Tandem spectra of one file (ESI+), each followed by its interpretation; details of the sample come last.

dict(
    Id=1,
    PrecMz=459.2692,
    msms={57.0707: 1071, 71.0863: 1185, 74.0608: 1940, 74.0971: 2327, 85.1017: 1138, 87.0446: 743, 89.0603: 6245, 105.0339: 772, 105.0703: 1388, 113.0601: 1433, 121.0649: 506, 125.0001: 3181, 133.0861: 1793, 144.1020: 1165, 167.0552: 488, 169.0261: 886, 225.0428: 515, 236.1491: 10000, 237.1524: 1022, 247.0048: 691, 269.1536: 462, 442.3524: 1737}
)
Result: By mass alone: 121.0649 C8H9O+, 113.0601 C6H9O2+, 105.0703 C8H9+, 89.0603 C4H9O2+, 87.0446 C4H7O2+, 85.1017 C6H13+, 74.0971 C4H12N+, 74.0608 C3H8NO+, 71.0863 C5H11+, 57.0707 C4H9+. Possible markers: 89.0603 (polyethylene glycol unit). tR 1241 s.

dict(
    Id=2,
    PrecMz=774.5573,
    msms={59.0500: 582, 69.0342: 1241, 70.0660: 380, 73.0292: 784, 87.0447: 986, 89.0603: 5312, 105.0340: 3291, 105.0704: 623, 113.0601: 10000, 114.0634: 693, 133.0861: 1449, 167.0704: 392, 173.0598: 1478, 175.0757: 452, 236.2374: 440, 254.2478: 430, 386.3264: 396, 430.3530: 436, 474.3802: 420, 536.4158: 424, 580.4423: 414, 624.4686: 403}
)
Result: By mass alone: 113.0601 C6H9O2+, 105.0704 C8H9+, 89.0603 C4H9O2+, 87.0447 C4H7O2+, 73.0292 C3H5O2+, 69.0342 C4H5O+, 59.0500 C3H7O+. Possible markers: 89.0603 (polyethylene glycol unit). tR 1239 s.

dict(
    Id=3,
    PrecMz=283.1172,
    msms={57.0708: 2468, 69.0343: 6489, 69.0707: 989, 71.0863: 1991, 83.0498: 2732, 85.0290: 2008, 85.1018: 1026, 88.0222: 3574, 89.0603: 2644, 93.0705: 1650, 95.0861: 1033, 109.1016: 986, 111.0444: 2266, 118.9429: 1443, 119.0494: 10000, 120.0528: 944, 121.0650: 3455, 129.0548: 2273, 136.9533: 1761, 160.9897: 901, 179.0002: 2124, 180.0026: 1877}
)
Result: By mass alone: 129.0548 C6H9O3+, 121.0650 C8H9O+, 111.0444 C6H7O2+, 109.1016 C8H13+, 95.0861 C7H11+, 93.0705 C7H9+, 89.0603 C4H9O2+, 85.1018 C6H13+, 85.0290 C4H5O2+, 83.0498 C5H7O+, 71.0863 C5H11+, 69.0707 C5H9+, 69.0343 C4H5O+. Possible markers: 89.0603 (polyethylene glycol unit). tR 1241 s.

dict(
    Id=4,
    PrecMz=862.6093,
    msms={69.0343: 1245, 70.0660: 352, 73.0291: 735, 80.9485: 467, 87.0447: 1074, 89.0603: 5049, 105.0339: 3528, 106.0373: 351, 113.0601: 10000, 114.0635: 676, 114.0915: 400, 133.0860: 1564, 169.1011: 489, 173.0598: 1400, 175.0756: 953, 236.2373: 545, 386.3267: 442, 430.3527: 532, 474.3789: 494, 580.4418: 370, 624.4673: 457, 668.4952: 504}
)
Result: By mass alone: 113.0601 C6H9O2+, 89.0603 C4H9O2+, 87.0447 C4H7O2+, 73.0291 C3H5O2+, 69.0343 C4H5O+. Possible markers: 89.0603 (polyethylene glycol unit). tR 1244 s.

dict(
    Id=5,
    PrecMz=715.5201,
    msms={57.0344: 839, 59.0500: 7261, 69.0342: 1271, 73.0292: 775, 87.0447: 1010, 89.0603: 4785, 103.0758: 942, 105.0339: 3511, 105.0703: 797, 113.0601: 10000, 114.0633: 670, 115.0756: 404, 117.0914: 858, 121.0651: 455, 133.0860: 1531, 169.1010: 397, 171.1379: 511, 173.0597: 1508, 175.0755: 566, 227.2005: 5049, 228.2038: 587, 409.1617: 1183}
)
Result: By mass alone: 117.0914 C6H13O2+, 113.0601 C6H9O2+, 105.0703 C8H9+, 103.0758 C5H11O2+, 89.0603 C4H9O2+, 87.0447 C4H7O2+, 73.0292 C3H5O2+, 69.0342 C4H5O+, 59.0500 C3H7O+. Possible markers: 89.0603 (polyethylene glycol unit). tR 1244 s.

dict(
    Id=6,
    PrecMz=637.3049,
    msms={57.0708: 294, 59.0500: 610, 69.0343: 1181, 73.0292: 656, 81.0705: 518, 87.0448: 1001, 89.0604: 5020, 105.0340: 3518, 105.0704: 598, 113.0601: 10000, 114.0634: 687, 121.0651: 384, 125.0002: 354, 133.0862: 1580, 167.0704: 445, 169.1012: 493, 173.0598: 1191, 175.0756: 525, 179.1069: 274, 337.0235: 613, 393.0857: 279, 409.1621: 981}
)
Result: By mass alone: 113.0601 C6H9O2+, 105.0704 C8H9+, 89.0604 C4H9O2+, 87.0448 C4H7O2+, 81.0705 C6H9+, 73.0292 C3H5O2+, 69.0343 C4H5O+. Possible markers: 89.0604 (polyethylene glycol unit). tR 1238 s.

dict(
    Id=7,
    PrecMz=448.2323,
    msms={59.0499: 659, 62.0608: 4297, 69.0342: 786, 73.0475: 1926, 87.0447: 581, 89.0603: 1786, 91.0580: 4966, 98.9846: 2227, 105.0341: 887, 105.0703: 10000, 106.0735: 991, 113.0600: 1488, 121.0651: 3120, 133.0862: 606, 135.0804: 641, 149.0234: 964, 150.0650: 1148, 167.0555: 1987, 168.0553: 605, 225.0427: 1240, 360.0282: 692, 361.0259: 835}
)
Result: By mass alone: 121.0651 C8H9O+, 113.0600 C6H9O2+, 105.0703 C8H9+, 89.0603 C4H9O2+, 87.0447 C4H7O2+, 69.0342 C4H5O+, 62.0608 C2H8NO+, 59.0499 C3H7O+. Possible markers: 89.0603 (polyethylene glycol unit). tR 1241 s.

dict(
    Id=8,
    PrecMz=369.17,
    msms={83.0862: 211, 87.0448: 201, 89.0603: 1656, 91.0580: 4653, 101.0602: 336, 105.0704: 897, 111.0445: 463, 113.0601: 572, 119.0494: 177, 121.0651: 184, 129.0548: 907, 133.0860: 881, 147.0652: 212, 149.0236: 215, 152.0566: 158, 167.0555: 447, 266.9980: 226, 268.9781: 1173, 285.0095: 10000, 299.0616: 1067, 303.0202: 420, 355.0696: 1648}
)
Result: Likely siloxane background ion. tR 1240 s.

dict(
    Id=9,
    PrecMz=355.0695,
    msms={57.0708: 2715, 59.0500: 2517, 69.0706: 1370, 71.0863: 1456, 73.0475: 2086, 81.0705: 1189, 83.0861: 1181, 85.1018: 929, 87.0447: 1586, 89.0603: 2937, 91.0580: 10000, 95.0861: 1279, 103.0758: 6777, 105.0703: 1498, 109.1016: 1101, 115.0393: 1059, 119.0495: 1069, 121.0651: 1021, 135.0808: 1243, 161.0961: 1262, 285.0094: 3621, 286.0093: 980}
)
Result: By mass alone: 135.0808 C9H11O+, 121.0651 C8H9O+, 115.0393 C5H7O3+, 109.1016 C8H13+, 105.0703 C8H9+, 103.0758 C5H11O2+, 95.0861 C7H11+, 89.0603 C4H9O2+, 87.0447 C4H7O2+, 85.1018 C6H13+, 83.0861 C6H11+, 81.0705 C6H9+, 71.0863 C5H11+, 69.0706 C5H9+, 59.0500 C3H7O+. Possible markers: 89.0603 (polyethylene glycol unit). tR 1244 s.

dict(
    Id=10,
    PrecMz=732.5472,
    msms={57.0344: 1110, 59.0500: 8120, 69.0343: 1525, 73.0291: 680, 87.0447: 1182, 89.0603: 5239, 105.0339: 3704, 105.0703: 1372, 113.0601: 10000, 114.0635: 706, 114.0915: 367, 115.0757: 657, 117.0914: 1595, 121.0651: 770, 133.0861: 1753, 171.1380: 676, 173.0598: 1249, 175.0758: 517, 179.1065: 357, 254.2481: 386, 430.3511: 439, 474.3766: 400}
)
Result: By mass alone: 121.0651 C8H9O+, 117.0914 C6H13O2+, 115.0757 C6H11O2+, 113.0601 C6H9O2+, 105.0703 C8H9+, 89.0603 C4H9O2+, 87.0447 C4H7O2+, 73.0291 C3H5O2+, 69.0343 C4H5O+, 59.0500 C3H7O+. Possible markers: 89.0603 (polyethylene glycol unit). tR 1238 s.

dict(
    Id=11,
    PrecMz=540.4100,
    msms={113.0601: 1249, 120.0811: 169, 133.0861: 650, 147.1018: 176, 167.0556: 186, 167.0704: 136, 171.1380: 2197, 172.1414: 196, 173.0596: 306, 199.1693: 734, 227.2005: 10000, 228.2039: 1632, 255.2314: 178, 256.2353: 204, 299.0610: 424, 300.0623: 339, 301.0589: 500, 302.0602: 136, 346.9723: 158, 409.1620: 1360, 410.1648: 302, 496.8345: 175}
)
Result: By mass alone: 113.0601 C6H9O2+. tR 1245 s.

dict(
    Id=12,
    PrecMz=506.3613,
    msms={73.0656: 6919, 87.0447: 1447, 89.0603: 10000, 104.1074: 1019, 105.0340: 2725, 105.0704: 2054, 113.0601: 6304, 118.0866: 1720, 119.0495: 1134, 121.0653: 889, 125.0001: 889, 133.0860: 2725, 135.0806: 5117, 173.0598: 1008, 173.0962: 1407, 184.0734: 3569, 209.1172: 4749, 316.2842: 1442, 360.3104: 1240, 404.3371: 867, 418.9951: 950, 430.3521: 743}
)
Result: By mass alone: 135.0806 C9H11O+, 121.0653 C8H9O+, 118.0866 C5H12NO2+, 113.0601 C6H9O2+, 105.0704 C8H9+, 104.1074 C5H14NO+, 89.0603 C4H9O2+, 87.0447 C4H7O2+, 73.0656 C4H9O+. Possible markers: 89.0603 (polyethylene glycol unit). tR 1239 s.

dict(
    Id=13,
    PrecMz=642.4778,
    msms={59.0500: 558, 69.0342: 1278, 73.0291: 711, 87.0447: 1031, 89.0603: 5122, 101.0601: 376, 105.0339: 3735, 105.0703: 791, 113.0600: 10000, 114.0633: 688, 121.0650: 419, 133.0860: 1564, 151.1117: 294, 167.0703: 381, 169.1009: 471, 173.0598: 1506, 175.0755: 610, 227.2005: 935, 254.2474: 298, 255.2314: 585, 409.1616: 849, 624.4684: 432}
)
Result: By mass alone: 113.0600 C6H9O2+, 105.0703 C8H9+, 89.0603 C4H9O2+, 87.0447 C4H7O2+, 73.0291 C3H5O2+, 69.0342 C4H5O+, 59.0500 C3H7O+. Possible markers: 89.0603 (polyethylene glycol unit). tR 1243 s.

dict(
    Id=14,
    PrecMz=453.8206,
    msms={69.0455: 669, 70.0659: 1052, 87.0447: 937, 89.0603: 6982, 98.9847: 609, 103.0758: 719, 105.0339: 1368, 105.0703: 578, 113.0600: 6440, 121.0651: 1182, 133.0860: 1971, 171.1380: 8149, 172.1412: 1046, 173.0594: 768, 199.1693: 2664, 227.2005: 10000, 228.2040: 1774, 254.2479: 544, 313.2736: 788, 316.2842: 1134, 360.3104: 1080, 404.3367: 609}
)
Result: By mass alone: 121.0651 C8H9O+, 113.0600 C6H9O2+, 105.0703 C8H9+, 103.0758 C5H11O2+, 89.0603 C4H9O2+, 87.0447 C4H7O2+, 70.0659 C4H8N+, 69.0455 C3H5N2+. Possible markers: 89.0603 (polyethylene glycol unit). tR 1242 s.

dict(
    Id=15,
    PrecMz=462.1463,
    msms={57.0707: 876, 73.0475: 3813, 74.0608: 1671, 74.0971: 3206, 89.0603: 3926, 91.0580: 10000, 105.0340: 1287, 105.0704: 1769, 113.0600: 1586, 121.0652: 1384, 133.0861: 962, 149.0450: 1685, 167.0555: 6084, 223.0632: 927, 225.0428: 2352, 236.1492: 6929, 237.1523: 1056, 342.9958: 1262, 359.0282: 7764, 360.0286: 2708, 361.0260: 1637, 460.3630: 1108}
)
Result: By mass alone: 149.0450 C5H9O5+, 121.0652 C8H9O+, 113.0600 C6H9O2+, 105.0704 C8H9+, 89.0603 C4H9O2+, 74.0971 C4H12N+, 74.0608 C3H8NO+. Possible markers: 89.0603 (polyethylene glycol unit). tR 1239 s.

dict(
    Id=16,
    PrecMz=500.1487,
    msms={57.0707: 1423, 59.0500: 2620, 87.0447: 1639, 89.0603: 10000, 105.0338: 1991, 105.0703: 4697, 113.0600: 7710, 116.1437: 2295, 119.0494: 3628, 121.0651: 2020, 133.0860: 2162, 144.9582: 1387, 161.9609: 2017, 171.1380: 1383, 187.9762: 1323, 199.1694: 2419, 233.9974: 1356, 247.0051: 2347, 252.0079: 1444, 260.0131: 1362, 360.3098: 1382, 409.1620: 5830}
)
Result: By mass alone: 121.0651 C8H9O+, 116.1437 C7H18N+, 113.0600 C6H9O2+, 105.0703 C8H9+, 89.0603 C4H9O2+, 87.0447 C4H7O2+, 59.0500 C3H7O+, 57.0707 C4H9+. Possible markers: 89.0603 (polyethylene glycol unit). tR 1241 s.

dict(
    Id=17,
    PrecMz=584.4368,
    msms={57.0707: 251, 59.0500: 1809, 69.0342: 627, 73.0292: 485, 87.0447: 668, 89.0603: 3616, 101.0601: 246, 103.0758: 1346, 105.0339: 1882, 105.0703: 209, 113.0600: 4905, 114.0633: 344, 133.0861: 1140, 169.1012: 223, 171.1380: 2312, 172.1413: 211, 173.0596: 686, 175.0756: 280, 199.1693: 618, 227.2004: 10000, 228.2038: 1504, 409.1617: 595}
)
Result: By mass alone: 113.0600 C6H9O2+, 103.0758 C5H11O2+, 89.0603 C4H9O2+, 87.0447 C4H7O2+, 69.0342 C4H5O+, 59.0500 C3H7O+. Possible markers: 89.0603 (polyethylene glycol unit). tR 1245 s.

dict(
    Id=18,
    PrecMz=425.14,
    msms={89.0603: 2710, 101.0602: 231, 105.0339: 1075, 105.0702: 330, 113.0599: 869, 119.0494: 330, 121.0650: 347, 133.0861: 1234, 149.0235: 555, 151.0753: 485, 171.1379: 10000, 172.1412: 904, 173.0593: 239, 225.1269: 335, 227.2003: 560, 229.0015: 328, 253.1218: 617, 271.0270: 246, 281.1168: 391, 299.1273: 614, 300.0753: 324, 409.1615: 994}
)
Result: By mass alone: 113.0599 C6H9O2+, 89.0603 C4H9O2+. Possible markers: 89.0603 (polyethylene glycol unit). tR 1241 s.

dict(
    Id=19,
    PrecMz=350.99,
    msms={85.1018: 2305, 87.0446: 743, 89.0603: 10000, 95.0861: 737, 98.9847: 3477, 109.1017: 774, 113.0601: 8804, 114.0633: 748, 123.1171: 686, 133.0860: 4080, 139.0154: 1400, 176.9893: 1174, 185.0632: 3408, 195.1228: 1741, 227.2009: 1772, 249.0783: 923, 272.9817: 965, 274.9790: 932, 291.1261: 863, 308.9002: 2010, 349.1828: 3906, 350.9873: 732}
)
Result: By mass alone: 123.1171 C9H15+, 113.0601 C6H9O2+, 109.1017 C8H13+, 95.0861 C7H11+, 89.0603 C4H9O2+, 87.0446 C4H7O2+, 85.1018 C6H13+. Possible markers: 89.0603 (polyethylene glycol unit). tR 1244 s.

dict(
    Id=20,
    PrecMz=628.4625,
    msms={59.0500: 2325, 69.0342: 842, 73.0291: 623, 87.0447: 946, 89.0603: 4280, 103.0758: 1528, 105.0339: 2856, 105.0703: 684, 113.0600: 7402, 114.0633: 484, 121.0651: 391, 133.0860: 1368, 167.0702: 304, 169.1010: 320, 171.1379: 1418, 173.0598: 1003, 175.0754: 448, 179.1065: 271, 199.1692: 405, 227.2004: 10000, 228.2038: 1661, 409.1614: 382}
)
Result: By mass alone: 113.0600 C6H9O2+, 105.0703 C8H9+, 103.0758 C5H11O2+, 89.0603 C4H9O2+, 87.0447 C4H7O2+, 73.0291 C3H5O2+, 69.0342 C4H5O+, 59.0500 C3H7O+. Possible markers: 89.0603 (polyethylene glycol unit). tR 1242 s.

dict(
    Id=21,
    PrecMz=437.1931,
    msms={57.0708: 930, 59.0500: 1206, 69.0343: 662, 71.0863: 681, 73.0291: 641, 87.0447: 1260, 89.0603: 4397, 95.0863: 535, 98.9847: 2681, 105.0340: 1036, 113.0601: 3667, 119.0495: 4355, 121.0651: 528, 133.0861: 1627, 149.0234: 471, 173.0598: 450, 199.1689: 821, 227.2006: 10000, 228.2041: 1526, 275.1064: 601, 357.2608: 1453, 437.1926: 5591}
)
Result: By mass alone: 121.0651 C8H9O+, 113.0601 C6H9O2+, 95.0863 C7H11+, 89.0603 C4H9O2+, 87.0447 C4H7O2+, 73.0291 C3H5O2+, 71.0863 C5H11+, 69.0343 C4H5O+. Possible markers: 89.0603 (polyethylene glycol unit). tR 1238 s.

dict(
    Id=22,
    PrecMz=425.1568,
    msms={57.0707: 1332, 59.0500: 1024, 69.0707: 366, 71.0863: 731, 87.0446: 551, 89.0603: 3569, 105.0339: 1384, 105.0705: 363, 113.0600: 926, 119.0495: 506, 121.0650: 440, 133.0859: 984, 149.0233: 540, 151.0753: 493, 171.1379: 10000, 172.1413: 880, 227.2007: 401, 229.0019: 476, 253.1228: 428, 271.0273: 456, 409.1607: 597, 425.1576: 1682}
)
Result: By mass alone: 113.0600 C6H9O2+, 89.0603 C4H9O2+, 87.0446 C4H7O2+, 71.0863 C5H11+, 59.0500 C3H7O+, 57.0707 C4H9+. Possible markers: 89.0603 (polyethylene glycol unit). tR 1241 s.

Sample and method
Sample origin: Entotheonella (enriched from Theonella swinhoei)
MS platform: Q Exactive
Preparation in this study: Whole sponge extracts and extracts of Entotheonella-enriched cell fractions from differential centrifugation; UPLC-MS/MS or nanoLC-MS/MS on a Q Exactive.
Study design: Extracts of the marine sponge Theonella swinhoei (yellow chemotype) were compared with extracts of Entotheonella-enriched cell fractions obtained by differential centrifugation. The aim was to show which sponge natural products are associated with the Entotheonella symbiont.
Study: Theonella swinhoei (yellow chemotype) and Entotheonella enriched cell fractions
